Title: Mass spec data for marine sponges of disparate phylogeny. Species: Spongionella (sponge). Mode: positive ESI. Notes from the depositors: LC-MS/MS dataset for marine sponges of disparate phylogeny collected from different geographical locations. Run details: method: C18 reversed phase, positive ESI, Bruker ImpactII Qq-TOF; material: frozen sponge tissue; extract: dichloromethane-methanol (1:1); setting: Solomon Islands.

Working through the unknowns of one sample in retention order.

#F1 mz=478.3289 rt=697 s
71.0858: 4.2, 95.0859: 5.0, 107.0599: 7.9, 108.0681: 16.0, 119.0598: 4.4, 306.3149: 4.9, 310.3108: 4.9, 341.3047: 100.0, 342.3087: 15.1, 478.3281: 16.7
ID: Low-mass fragments fit 107.0599 C6H7N2+, 95.0859 C7H11+. No confident formula. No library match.

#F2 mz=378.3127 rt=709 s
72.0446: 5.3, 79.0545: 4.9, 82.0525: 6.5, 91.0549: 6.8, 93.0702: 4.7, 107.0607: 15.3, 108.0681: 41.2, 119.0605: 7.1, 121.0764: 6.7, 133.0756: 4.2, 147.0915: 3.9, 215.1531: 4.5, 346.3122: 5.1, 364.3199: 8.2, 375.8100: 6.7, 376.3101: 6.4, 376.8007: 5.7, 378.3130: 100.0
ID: Low-mass fragments fit 93.0702 C7H9+, 91.0549 C7H7+, 79.0545 C6H7+, 72.0446 C3H6NO+. Often a marker: 91.0549 (benzyl or tropylium); isomers are possible. No confident formula. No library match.

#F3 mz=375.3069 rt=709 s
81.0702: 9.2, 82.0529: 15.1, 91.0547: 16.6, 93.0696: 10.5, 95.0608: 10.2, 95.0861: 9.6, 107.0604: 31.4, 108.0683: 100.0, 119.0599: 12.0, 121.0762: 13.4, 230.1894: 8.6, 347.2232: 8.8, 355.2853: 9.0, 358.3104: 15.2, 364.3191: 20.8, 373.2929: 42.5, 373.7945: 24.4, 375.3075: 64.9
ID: Low-mass fragments fit 119.0599 C7H7N2+, 95.0861 C7H11+, 95.0608 C5H7N2+, 93.0696 C7H9+, 91.0547 C7H7+, 81.0702 C6H9+. Often a marker: 91.0547 (benzyl or tropylium); isomers are possible. No confident formula. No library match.

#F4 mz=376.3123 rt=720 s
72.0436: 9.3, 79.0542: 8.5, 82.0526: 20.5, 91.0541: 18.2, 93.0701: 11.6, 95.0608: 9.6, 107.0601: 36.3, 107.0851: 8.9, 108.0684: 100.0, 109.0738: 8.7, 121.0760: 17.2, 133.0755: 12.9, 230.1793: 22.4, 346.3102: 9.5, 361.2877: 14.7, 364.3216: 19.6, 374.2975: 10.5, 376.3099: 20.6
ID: Low-mass fragments fit 107.0851 C8H11+, 95.0608 C5H7N2+, 93.0701 C7H9+, 91.0541 C7H7+, 79.0542 C6H7+, 72.0436 C3H6NO+. Often a marker: 91.0541 (benzyl or tropylium); isomers are possible. No confident formula. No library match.

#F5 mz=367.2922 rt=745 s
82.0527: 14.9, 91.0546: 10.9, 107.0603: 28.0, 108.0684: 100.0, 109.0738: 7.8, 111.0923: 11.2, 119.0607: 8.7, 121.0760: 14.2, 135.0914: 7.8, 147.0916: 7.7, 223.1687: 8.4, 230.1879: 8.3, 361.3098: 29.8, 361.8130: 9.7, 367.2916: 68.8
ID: Low-mass fragments fit 111.0923 C6H11N2+, 91.0546 C7H7+. Tentative formulas, best first: C21H39N2O3+ 0.19. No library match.

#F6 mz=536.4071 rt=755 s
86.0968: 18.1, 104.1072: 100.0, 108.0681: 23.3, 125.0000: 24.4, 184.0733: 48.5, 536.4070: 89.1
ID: Likely the lipid LPC O-20:1 (C28H58NO6P, [M+H]+). (p = 0.81).
Assigned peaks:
  536.4070 = C28H59NO6P+ (precursor)
  184.0733 = C5H15NO4P+
  125.0000 = C2H6O4P+
  104.1072 = C5H14NO+
  86.0968 = C5H12N+

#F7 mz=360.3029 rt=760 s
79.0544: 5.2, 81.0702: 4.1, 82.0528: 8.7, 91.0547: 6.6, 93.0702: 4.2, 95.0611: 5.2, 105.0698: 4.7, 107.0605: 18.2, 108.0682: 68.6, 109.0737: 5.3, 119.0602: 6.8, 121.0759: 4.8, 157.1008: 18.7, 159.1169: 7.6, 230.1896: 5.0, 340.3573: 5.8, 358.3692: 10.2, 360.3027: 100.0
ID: Low-mass fragments fit 159.1169 C12H15+, 157.1008 C12H13+, 105.0698 C8H9+, 95.0611 C5H7N2+, 93.0702 C7H9+, 91.0547 C7H7+, 81.0702 C6H9+, 79.0544 C6H7+. No confident formula. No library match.

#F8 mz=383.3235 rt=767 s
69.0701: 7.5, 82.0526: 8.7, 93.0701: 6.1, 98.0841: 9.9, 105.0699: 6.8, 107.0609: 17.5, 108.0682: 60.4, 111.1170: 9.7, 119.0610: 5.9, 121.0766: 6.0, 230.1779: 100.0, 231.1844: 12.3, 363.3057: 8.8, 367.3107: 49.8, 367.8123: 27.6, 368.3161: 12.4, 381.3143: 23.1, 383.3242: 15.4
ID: Low-mass fragments fit 111.1170 C8H15+, 105.0699 C8H9+, 93.0701 C7H9+, 69.0701 C5H9+. No confident formula. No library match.

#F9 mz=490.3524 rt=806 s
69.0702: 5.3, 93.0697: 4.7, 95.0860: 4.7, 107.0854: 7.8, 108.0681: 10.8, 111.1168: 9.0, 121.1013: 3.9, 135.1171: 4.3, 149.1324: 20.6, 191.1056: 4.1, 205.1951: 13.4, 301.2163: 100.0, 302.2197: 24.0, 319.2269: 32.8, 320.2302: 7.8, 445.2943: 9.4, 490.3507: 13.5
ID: Tentative composition C29H48NO5+. (p = 0.58).
Assigned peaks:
  490.3507 = C29H48NO5+ (precursor)
  445.2943 = C27H41O5+ (loss of C2H7N)
  319.2269 = C20H31O3+
  301.2163 = C20H29O2+
  205.1951 = C15H25+
  191.1056 = C12H15O2+
  149.1324 = C11H17+
  135.1171 = C10H15+
  111.1168 = C8H15+
  107.0854 = C8H11+
  95.0860 = C7H11+
  93.0697 = C7H9+
  69.0702 = C5H9+

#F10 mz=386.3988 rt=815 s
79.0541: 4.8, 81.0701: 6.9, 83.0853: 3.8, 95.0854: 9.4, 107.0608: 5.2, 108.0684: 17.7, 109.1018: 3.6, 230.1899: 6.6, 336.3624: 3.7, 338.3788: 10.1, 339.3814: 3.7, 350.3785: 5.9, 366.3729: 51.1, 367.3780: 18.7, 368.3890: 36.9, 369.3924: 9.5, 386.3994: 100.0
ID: Ion C24H52NO2+, likely [M+H]+ of C24H51NO2; structure open.

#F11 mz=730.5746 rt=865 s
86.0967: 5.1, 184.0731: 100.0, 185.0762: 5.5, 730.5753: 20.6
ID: Tentative composition C41H81NO7P+.
Assigned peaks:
  730.5753 = C41H81NO7P+ (precursor)
  184.0731 = C5H15NO4P+
  86.0967 = C5H12N+

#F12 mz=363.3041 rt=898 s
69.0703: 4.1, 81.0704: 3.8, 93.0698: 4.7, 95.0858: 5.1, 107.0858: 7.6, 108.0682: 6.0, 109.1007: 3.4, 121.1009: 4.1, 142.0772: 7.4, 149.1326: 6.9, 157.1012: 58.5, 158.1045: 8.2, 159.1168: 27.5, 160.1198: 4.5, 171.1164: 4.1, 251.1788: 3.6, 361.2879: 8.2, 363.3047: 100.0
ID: Tentative composition C27H39+. (p = 0.83).
Chance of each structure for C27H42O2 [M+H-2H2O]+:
  CC(C)=CCCC(C)C1CCC2C3=CC=C4CC(O)CC(O)C4(C)C3CCC21C (0.18)
  CC(C)=CCCC(C)C1CCC2C(C=CC3=C(C)C(O)CC(O)C3)=CCCC21C (0.07)
  CC(C)CC=CC(C)C1CCC2C3=CC=C4C(O)C(O)CCC4(C)C3CCC21C (in silico) (0.03)
  not listed (0.72)
Assigned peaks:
  363.3047 = C27H39+ (precursor)
  251.1788 = C19H23+
  171.1164 = C13H15+
  159.1168 = C12H15+
  157.1012 = C12H13+
  149.1326 = C11H17+
  121.1009 = C9H13+
  109.1007 = C8H13+
  107.0858 = C8H11+
  95.0858 = C7H11+
  93.0698 = C7H9+
  81.0704 = C6H9+
  69.0703 = C5H9+

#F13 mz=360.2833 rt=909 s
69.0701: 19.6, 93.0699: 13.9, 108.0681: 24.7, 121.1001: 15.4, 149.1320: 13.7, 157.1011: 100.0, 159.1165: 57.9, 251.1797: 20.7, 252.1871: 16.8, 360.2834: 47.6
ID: Low-mass fragments fit 159.1165 C12H15+, 157.1011 C12H13+, 149.1320 C11H17+, 93.0699 C7H9+, 69.0701 C5H9+. No confident formula. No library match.

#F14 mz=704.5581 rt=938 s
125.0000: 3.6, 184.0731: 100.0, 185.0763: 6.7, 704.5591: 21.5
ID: Likely the lipid PC O-31:1 (C39H78NO7P, [M+H]+). (p = 0.88).
Assigned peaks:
  704.5591 = C39H79NO7P+ (precursor)
  184.0731 = C5H15NO4P+

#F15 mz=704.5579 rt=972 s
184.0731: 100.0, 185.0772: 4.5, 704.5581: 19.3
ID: Ion C39H79NO7P+, likely [M+H]+ of C39H78NO7P; structure open. Likely class: Glycerophospholipids. (p = 0.97).
Assigned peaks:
  704.5581 = C39H79NO7P+ (precursor)
  184.0731 = C5H15NO4P+

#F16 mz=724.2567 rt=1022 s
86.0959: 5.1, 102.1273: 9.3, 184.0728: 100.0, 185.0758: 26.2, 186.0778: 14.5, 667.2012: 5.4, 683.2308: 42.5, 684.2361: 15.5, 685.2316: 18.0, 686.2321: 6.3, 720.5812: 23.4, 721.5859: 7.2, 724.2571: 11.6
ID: Low-mass fragments fit 102.1273 C6H16N+, 86.0959 C5H12N+. No confident formula. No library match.

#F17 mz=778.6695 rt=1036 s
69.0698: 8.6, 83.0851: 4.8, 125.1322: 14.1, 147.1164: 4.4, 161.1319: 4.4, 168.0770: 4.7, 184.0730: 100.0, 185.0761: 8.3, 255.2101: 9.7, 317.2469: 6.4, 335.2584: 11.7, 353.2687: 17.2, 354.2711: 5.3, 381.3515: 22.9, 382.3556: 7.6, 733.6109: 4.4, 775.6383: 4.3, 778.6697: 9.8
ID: Low-mass fragments fit 125.1322 C9H17+, 69.0698 C5H9+. No confident formula. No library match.

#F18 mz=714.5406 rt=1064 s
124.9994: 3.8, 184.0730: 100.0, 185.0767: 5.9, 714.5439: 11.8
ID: Tentative composition C38H78NNaO7P+. Another ion of the same compound would help confirm this. (p = 0.87)

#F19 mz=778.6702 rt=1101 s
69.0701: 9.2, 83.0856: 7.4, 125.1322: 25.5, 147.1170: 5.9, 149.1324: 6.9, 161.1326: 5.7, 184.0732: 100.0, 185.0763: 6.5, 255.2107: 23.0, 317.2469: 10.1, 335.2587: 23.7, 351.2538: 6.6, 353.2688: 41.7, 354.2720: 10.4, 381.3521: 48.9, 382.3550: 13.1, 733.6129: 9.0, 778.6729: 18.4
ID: Low-mass fragments fit 161.1326 C12H17+, 149.1324 C11H17+, 147.1170 C11H15+, 125.1322 C9H17+, 83.0856 C6H11+, 69.0701 C5H9+. No confident formula. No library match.

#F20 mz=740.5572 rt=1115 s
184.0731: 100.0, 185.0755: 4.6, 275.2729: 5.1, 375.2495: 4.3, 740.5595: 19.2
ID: Ion C42H79NO7P+, likely [M+H]+ of C42H78NO7P; structure open. (p = 0.81).
Assigned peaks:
  740.5595 = C42H79NO7P+ (precursor)
  275.2729 = C20H35+
  184.0731 = C5H15NO4P+

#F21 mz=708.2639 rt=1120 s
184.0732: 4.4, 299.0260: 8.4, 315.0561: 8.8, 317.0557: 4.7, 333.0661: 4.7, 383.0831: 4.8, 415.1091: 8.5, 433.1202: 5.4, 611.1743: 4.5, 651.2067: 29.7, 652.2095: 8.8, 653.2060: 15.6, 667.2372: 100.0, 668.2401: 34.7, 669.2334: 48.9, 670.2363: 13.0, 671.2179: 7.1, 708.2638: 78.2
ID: Tentative formulas, best first: C30H47NO16P+ 0.10. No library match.

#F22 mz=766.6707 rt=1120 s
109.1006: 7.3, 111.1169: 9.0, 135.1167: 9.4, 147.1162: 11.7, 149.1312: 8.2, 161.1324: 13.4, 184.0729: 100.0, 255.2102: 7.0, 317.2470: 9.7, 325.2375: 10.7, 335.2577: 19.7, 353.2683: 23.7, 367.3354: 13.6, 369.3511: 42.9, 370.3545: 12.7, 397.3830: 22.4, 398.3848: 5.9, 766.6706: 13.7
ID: Low-mass fragments fit 161.1324 C12H17+, 135.1167 C10H15+, 111.1169 C8H15+. No confident formula. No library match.

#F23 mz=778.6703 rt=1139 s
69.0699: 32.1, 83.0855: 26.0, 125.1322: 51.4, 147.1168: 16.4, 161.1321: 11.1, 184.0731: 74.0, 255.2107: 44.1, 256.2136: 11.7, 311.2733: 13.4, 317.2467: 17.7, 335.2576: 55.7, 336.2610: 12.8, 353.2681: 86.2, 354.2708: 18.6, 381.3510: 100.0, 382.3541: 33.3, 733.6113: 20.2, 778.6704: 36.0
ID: Mass differences fit C2H7N to 733.6113. Low-mass fragments fit 161.1321 C12H17+, 147.1168 C11H15+, 125.1322 C9H17+, 83.0855 C6H11+, 69.0699 C5H9+. No confident formula. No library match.

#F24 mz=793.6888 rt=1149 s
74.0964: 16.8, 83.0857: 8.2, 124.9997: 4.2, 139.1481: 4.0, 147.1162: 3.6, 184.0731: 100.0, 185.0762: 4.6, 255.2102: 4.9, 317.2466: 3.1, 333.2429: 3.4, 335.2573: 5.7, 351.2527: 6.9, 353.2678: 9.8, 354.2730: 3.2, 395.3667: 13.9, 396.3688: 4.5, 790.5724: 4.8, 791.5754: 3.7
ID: Low-mass fragments fit 83.0857 C6H11+, 74.0964 C4H12N+. No confident formula. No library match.

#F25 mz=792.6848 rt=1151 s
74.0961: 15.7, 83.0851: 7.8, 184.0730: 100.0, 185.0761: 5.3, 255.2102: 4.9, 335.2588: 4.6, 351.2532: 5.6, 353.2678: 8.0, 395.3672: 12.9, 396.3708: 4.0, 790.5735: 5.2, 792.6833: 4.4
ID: Low-mass fragments fit 83.0851 C6H11+, 74.0961 C4H12N+. No confident formula. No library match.
